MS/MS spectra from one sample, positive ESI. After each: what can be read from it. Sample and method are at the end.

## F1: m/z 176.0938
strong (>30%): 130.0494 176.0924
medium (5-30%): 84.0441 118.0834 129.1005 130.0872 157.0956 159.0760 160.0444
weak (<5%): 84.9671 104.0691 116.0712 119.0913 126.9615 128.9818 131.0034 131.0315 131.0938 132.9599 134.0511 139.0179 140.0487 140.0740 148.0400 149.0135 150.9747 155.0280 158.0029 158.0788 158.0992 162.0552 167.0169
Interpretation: Ion formula C7H14NO4+; adduct and structure open. A better scan would help confirm this. Elutes at 0.6 min.

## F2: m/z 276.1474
strong (>30%): 132.1022 [C6H14NO2+] 230.1384 [C11H20NO4+ (CH2O2 lost)] 258.1350 [C12H20NO5+ (H2O lost)] 276.1455 [precursor]
medium (5-30%): 85.0269 [C4H5O2+] 86.0965 [C5H12N+] 88.0409 [C3H6NO2+] 97.0737 116.0759 130.0484 [C5H8NO3+] 131.0856 [C10H11+] 138.0535 [C7H8NO2+] 143.1179 144.0665 [C6H10NO3+] 144.0965 150.0546 [C8H8NO2+] 157.0996 158.9984 159.0720 159.1114 160.0840 171.0721 180.0991 183.0585 201.1248 202.0765 204.9746 212.1304 [C11H18NO3+ (CH2O2 + H2O lost)] 213.1319 214.1459 [C11H20NO3+ (CH2O3 lost)] 219.1447 225.1236 260.0256 261.0830 261.1943 263.0814
Interpretation: Ion formula probably C12H22NO6+. A better scan would help confirm this. Elutes at 0.6 min.

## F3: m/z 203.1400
strong (>30%): 86.0961 [C5H12N+] 132.1015 [C6H14NO2+ (C3H5NO lost)] 203.1405 [precursor]
medium (5-30%): 87.0990 114.0912 [C6H12NO+ (C3H7NO2 lost)] 130.0901 132.0692 133.1056 138.0563 146.1180 [C7H16NO2+ (C2H3NO lost)] 156.1364 157.1317 158.1146 159.1192 184.9697 185.1019 185.1331 187.1358
weak (<5%): 85.0082 111.9810 126.0536 [C6H8NO2+ (C3H11NO lost)] 129.1064 134.0054 134.8857 142.0387 144.0642 [C6H10NO3+ (C3H9N lost)] 150.9659 155.9774 174.1295 174.9910 175.0295 183.1518 188.1121 196.0896 197.9262 197.9823
Interpretation: Ion C9H19N2O3+, likely [M+H]+ of C9H18N2O3; structure open. Likely class: Carboxylic acids and derivatives. Elutes at 0.7 min.
Ranked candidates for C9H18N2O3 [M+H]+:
  14% H-Beta-Ala-Leu-OH, CC(C)CC(NC(=O)CCN)C(=O)O
  12% Ala-Ile, CCC(C)C(NC(=O)C(C)N)C(=O)O
  6% Ala-Leu, CC(C)CC(NC(=O)C(C)N)C(=O)O
  68% not listed

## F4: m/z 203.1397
strong (>30%): 86.0949 [C5H12N+] 203.1400 [precursor]
medium (5-30%): 84.0479 114.0545 [C5H8NO2+ (C4H11NO lost)] 126.0571 130.0487 [C5H8NO3+ (C4H11N lost)] 132.1022 [C6H14NO2+ (C3H5NO lost)] 138.0563 144.0717 150.9655 157.1341 [C8H17N2O+ (CH2O2 lost)] 168.0672 176.0220 185.1333
weak (<5%): 86.0541 102.0358 106.0481 116.0722 [C5H10NO2+ (C4H9NO lost)] 117.0502 141.0507 145.0600 [C5H9N2O3+ (C4H10 lost)] 147.1138 [C6H15N2O2+ (C3H4O lost)] 154.9520 158.0162 158.1119 158.9864 159.9543 167.1079 173.9823 178.9738 187.0801 187.1052 188.0366 188.1462 198.0954
Interpretation: Ion C9H19N2O3+, likely [M+H]+ of C9H18N2O3; structure open. Likely class: Carboxylic acids and derivatives. Elutes at 0.7 min.
Ranked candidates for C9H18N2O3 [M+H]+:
  15% Ala-Ile, CCC(C)C(NC(=O)C(C)N)C(=O)O
  9% Ala-Leu, CC(C)CC(NC(=O)C(C)N)C(=O)O
  3% H-Beta-Ala-Leu-OH, CC(C)CC(NC(=O)CCN)C(=O)O
  73% not listed

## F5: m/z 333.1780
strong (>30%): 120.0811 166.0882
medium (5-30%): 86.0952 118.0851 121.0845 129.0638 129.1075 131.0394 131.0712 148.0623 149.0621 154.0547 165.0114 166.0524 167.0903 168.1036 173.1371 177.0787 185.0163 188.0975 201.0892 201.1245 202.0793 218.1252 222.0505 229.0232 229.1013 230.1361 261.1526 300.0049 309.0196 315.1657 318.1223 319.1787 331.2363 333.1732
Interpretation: Ion formula probably C16H26N2NaO4+. A better scan would help confirm this. Elutes at 0.7 min.

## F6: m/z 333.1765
strong (>30%): 120.0800 166.0878 [C9H12NO2+]
medium (5-30%): 86.0984 112.0728 [C4H11NNaO+] 121.0390 121.0857 129.1021 [C6H13N2O+] 130.0550 147.1131 157.0650 [C11H9O+] 157.1010 [C12H13+] 157.1301 159.1145 167.0824 179.1116 185.1332 [C14H17+] 186.1258 [C11H17NNa+] 187.1098 193.1001 211.1648 214.1192 [C12H17NNaO+] 216.0966 216.1327 217.0874 [C13H13O3+] 218.0787 [C10H13NNaO3+] 222.0273 229.1364 249.0330 264.1117 274.0051 287.0968 297.1523 314.2922 331.1991 331.2322 331.2692
Interpretation: Ion C16H26N2NaO4+, likely [M+Na]+ of C16H26N2O4; structure open. A better scan would help confirm this. Elutes at 0.7 min.

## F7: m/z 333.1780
strong (>30%): 120.0804 [C8H10N+] 166.0873 [C9H12NO2+]
medium (5-30%): 83.0771 115.0881 [C5H11N2O+] 116.0679 121.0376 [C4H6N2NaO+] 121.0664 [C8H9O+] 121.0847 121.1030 129.0639 [C3H10N2NaO2+] 136.0379 161.0792 162.0896 [C8H13NNaO+] 166.0551 167.0874 [C13H11+] 169.1006 171.1138 173.1272 [C8H17N2O2+] 198.0934 [C13H12NO+] 216.1473 217.0882 [C13H13O3+] 229.1198 230.1205 238.0318 242.0218 251.0066 259.9252 270.1381 277.2573 280.0836 298.1045 316.1508 [C16H23NNaO4+ (NH3 lost)] 322.1559 327.8891 331.2267 331.2586
Interpretation: Ion C16H26N2NaO4+, likely [M+Na]+ of C16H26N2O4; structure open. A better scan would help confirm this. Elutes at 0.7 min.

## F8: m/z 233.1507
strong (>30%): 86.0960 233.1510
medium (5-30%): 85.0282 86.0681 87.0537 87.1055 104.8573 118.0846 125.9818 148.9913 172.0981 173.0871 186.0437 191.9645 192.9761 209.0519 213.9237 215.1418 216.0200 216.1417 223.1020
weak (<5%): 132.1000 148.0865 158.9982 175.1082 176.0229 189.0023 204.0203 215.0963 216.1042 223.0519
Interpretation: Ion formula probably C10H21N2O4+. Elutes at 0.7 min.

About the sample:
Organism or sample type: Mus musculus
Instrument: maXis
Preparation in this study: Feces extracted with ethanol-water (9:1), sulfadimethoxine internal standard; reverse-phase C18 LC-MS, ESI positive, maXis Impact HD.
Extract: ethanol-water (9:1)
Health: NASH, HCC, CD8KO
Genotype: Cd8a knockout
Treatment: high-fat diet
Method: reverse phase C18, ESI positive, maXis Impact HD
Material: feces
Strain: C57Bl/6
Time: 11 months
Antibiotics: none
Title: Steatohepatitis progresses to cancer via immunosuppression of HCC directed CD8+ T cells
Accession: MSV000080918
